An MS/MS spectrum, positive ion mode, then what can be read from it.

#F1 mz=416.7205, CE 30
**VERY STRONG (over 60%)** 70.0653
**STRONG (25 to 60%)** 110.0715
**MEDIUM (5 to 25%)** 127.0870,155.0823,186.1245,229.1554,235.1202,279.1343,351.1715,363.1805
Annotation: Reads as multiply charged ion. This ion alone may not settle the call. Confidence 0.90. RT 8.5 min.

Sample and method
Sample origin: Homo sapiens
Instrument: Thermo Q Exactive Plus Orbitrap
Time: time point 3
Method: HILIC, positive mode
Material: jejunum lumen supernatant
Sample: factor: Time point 3
Dataset: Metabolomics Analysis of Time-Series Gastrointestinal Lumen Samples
